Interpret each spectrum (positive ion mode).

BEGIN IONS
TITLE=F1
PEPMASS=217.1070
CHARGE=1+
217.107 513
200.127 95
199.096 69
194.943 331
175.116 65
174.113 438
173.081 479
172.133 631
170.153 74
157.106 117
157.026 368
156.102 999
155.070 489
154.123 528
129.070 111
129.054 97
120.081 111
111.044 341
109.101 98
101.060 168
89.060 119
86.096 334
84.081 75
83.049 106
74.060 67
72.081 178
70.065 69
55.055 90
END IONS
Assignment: Best ion formula, uncertain: C9H14N4NaO+. A better scan would help confirm this. RT = 79 s

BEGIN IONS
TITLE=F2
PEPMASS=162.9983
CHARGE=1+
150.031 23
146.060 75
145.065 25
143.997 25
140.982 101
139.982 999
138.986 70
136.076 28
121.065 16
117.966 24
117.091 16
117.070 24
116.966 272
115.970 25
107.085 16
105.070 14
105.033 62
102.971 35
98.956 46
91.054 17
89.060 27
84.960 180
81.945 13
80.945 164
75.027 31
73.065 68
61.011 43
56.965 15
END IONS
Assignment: Likely inorganic or metal-containing ion. (p = 0.80). RT = 80 s

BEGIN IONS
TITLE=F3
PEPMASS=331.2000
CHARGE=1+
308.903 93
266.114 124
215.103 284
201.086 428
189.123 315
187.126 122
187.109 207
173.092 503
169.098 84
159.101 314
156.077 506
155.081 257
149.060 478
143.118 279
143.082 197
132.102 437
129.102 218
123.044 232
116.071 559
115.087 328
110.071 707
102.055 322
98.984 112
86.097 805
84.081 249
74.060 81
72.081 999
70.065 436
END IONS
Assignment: Low-mass fragments fit 173.092 C7H13N2O3+, 116.071 C5H10NO2+, 115.087 C5H11N2O+, 102.055 C4H8NO2+, 86.097 C5H12N+, 84.081 C5H10N+, 74.060 C3H8NO+, 72.081 C4H10N+, 70.065 C4H8N+. Possible markers: 86.097 (leucine or isoleucine immonium), 84.081 (lysine or pipecolate immonium), 70.065 (proline immonium). RT = 80 s

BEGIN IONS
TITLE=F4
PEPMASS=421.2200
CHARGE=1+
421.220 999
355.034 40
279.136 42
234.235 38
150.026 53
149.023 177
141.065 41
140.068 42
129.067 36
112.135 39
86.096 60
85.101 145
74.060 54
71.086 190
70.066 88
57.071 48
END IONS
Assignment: Low-mass fragments fit 141.065 C6H9N2O2+, 86.096 C5H12N+, 85.101 C6H13+, 74.060 C3H8NO+, 71.086 C5H11+, 70.066 C4H8N+, 57.071 C4H9+. Possible markers: 86.096 (leucine or isoleucine immonium), 70.066 (proline immonium). RT = 80 s

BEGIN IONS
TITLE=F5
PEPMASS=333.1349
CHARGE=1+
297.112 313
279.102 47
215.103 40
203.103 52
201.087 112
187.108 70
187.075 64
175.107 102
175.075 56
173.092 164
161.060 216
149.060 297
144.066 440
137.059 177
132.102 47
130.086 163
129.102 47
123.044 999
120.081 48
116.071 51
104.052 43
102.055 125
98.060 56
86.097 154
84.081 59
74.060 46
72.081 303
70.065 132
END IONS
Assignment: Low-mass fragments fit 116.071 C5H10NO2+, 102.055 C4H8NO2+, 86.097 C5H12N+, 84.081 C5H10N+, 72.081 C4H10N+, 70.065 C4H8N+. Possible markers: 86.097 (leucine or isoleucine immonium). RT = 80 s

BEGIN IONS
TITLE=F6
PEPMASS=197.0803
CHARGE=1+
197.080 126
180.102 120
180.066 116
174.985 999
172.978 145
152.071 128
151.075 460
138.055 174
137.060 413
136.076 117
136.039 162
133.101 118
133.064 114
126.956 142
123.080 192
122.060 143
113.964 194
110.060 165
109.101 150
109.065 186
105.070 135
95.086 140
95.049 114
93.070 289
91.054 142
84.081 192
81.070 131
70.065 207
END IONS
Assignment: Neutral losses: CH2O2 to 151.075, C2H4O2 to 137.060, CH2O2 + H2O to 133.064, C2H2O3 to 123.080. Low-mass fragments fit 109.101 C8H13+, 105.070 C8H9+, 95.086 C7H11+, 93.070 C7H9+, 91.054 C7H7+, 81.070 C6H9+. RT = 81 s

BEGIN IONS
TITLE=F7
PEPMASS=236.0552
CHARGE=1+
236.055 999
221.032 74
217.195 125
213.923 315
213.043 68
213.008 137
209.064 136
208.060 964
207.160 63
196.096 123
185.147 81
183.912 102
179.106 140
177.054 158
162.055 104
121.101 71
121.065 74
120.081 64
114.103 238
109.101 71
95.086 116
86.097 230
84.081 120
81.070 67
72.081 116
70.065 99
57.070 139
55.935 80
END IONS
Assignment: Likely formula C11H9NO5 ([M+H]+, ion C11H10NO5+). RT = 82 s

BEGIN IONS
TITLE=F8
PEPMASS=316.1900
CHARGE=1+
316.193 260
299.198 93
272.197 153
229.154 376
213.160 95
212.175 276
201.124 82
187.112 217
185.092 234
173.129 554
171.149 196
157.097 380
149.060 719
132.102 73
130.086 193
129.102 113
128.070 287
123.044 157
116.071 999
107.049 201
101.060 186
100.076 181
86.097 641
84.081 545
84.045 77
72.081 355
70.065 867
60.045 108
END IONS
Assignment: Best ion formula, uncertain: C19H26NO3+. (p = 0.55). RT = 82 s.
Fragment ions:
m/z 60.045 C2H6NO+
m/z 70.065 C4H8N+
m/z 72.081 C4H10N+
m/z 84.045 C4H6NO+
m/z 84.081 C5H10N+
m/z 86.097 C5H12N+
m/z 100.076 C5H10NO+
m/z 101.060 C5H9O2+
m/z 107.049 C7H7O+
m/z 116.071 C5H10NO2+
m/z 123.044 C7H7O2+
m/z 128.070 C6H10NO2+
m/z 130.086 C6H12NO2+
m/z 132.102 C6H14NO2+
m/z 149.060 C9H9O2+
m/z 187.112 C13H15O+
m/z 316.193 precursor

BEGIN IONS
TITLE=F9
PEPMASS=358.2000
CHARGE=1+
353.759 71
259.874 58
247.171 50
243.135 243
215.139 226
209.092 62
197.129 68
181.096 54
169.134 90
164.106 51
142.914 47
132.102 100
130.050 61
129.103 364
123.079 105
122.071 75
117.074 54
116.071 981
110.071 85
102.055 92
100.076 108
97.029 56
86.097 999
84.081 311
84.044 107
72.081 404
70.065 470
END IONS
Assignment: Tentatively Ile-Glu-Pro, CCC(C)C(N)C(=O)NC(CCC(=O)O)C(=O)N1CCCC1C(=O)O or a related isomer (C16H27N3O6, [M+H]+). Class: Carboxylic acids and derivatives. (p = 0.52). RT = 83 s.
Fragment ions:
m/z 70.065 C4H8N+
m/z 72.081 C4H10N+
m/z 84.044 C4H6NO+
m/z 84.081 C5H10N+
m/z 86.097 C5H12N+
m/z 97.029 C5H5O2+
m/z 100.076 C5H10NO+
m/z 102.055 C4H8NO2+
m/z 110.071 C5H8N3+
m/z 116.071 C5H10NO2+
m/z 122.071 C6H8N3+
m/z 129.103 C6H13N2O+
m/z 130.050 C5H8NO3+
m/z 132.102 C6H14NO2+
m/z 164.106 C10H14NO+
m/z 169.134 C9H17N2O+
m/z 197.129 C10H17N2O2+
m/z 209.092 C10H13N2O3+
m/z 215.139 C10H19N2O3+
m/z 243.135 C11H19N2O4+
Chance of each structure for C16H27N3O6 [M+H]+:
Ile-Glu-Pro, CCC(C)C(N)C(=O)NC(CCC(=O)O)C(=O)N1CCCC1C(=O)O 0.26
Leu-Glu-Pro, CC(C)CC(N)C(=O)NC(CCC(=O)O)C(=O)N1CCCC1C(=O)O 0.08
not listed 0.66

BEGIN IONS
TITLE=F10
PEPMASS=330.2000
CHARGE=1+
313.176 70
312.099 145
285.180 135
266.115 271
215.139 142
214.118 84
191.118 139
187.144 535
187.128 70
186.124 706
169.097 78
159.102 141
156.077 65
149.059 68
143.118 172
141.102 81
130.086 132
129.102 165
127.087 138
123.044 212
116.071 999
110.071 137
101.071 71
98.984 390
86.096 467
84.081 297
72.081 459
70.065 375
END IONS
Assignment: Best ion formula, uncertain: C15H28N3O5+. A better scan would help confirm this. (p = 0.58). RT = 84 s.
Fragment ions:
m/z 70.065 C4H8N+
m/z 72.081 C4H10N+
m/z 84.081 C5H10N+
m/z 86.096 C5H12N+
m/z 101.071 C4H9N2O+
m/z 110.071 C5H8N3+
m/z 116.071 C5H10NO2+
m/z 123.044 C7H7O2+
m/z 127.087 C6H11N2O+
m/z 129.102 C6H13N2O+
m/z 130.086 C6H12NO2+
m/z 141.102 C7H13N2O+
m/z 143.118 C7H15N2O+
m/z 149.059 C9H9O2+
m/z 156.077 C6H10N3O2+
m/z 159.102 C8H15O3+
m/z 169.097 C8H13N2O2+
m/z 186.124 C8H16N3O2+
m/z 187.144 C9H19N2O2+
m/z 214.118 C9H16N3O3+
m/z 215.139 C10H19N2O3+
m/z 285.180 C14H25N2O4+ loss of CH3NO
m/z 313.176 C15H25N2O5+ loss of NH3

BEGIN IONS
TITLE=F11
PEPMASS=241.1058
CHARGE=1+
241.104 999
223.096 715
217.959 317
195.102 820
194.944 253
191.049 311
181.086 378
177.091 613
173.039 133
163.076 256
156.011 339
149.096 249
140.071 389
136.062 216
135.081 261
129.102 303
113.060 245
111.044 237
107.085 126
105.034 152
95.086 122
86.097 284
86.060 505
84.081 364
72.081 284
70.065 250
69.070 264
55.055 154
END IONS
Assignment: Neutral losses: H2O to 223.096, C2H4O2 to 181.086, CH2O2 + H2O to 177.091. Low-mass fragments fit 149.096 C10H13O+, 107.085 C8H11+, 95.086 C7H11+, 86.097 C5H12N+, 86.060 C4H8NO+, 84.081 C5H10N+, 72.081 C4H10N+, 70.065 C4H8N+, 69.070 C5H9+, 55.055 C4H7+. Possible markers: 86.097 (leucine or isoleucine immonium), 84.081 (lysine or pipecolate immonium), 70.065 (proline immonium). RT = 85 s

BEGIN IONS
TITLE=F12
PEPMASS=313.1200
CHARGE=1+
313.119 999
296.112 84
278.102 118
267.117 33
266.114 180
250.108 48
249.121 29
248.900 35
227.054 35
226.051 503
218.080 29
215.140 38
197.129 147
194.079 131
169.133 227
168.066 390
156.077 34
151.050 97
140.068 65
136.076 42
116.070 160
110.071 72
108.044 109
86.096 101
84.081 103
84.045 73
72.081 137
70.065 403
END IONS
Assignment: Low-mass fragments fit 116.070 C5H10NO2+, 86.096 C5H12N+, 84.081 C5H10N+, 84.045 C4H6NO+, 72.081 C4H10N+, 70.065 C4H8N+. Possible markers: 86.096 (leucine or isoleucine immonium), 84.081 (lysine or pipecolate immonium), 70.065 (proline immonium). RT = 85 s

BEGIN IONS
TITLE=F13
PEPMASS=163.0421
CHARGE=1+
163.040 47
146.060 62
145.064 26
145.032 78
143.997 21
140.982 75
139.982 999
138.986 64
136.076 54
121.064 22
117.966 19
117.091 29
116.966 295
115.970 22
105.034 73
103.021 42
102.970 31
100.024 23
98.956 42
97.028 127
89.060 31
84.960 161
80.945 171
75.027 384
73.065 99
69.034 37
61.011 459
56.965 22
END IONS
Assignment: Best ion formula, uncertain: C6H11O3S+. Much of the strong signal is not assigned to this ion. RT = 86 s

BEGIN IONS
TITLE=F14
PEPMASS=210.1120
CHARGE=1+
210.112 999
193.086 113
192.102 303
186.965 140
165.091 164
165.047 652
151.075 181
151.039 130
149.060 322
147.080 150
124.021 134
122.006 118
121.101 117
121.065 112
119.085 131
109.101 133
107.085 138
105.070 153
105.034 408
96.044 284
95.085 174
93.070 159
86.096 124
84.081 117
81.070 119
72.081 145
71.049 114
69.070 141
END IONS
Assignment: Best ion formula, uncertain: C11H16NO3+. (p = 0.84). RT = 86 s.
Fragment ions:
m/z 69.070 C5H9+
m/z 71.049 C4H7O+
m/z 81.070 C6H9+
m/z 93.070 C7H9+
m/z 95.085 C7H11+
m/z 105.034 C7H5O+
m/z 105.070 C8H9+
m/z 107.085 C8H11+
m/z 109.101 C8H13+
m/z 119.085 C9H11+ loss of C2H5NO3
m/z 121.065 C8H9O+ loss of C3H7NO2
m/z 147.080 C10H11O+ loss of CH5NO2
m/z 149.060 C9H9O2+ loss of C2H7NO
m/z 151.039 C8H7O3+ loss of C3H9N
m/z 151.075 C9H11O2+ loss of C2H5NO
m/z 165.091 C10H13O2+ loss of CH3NO
m/z 192.102 C11H14NO2+ loss of H2O
m/z 193.086 C11H13O3+ loss of NH3
m/z 210.112 precursor

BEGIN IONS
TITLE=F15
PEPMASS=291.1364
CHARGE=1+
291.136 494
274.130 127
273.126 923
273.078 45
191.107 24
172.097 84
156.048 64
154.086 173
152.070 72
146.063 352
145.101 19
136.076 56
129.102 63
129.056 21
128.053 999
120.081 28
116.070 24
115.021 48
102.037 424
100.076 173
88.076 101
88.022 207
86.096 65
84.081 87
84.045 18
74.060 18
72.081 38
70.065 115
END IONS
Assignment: Neutral losses: H2O to 273.126. Ranked ion formulas (unconfirmed): C12H23N2O4S+ 0.80. If right, neutral C12H22N2O4S, [M+H]+. If C12H23N2O4S+: fragments: 273.126 C12H21N2O3S+, 172.097 C8H14NO3+, 156.048 C7H10NOS+, 154.086 C8H12NO2+, 152.070 C8H10NO2+, 146.063 C6H12NOS+, 136.076 C8H10NO+, 129.102 C6H13N2O+, 128.053 C6H10NS+, 115.021 C5H7OS+, 102.037 C4H8NS+, 100.076 C5H10NO+, 88.076 C4H10NO+, 88.022 C3H6NS+, 86.096 C5H12N+, 84.081 C5H10N+, 70.065 C4H8N+. RT = 86 s

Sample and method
Species: Rattus norvegicus
Instrument: Q Exactive
Study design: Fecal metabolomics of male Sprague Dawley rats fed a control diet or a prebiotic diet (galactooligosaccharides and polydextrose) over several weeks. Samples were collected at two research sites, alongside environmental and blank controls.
Material: feces
Study: ONR RatStudy
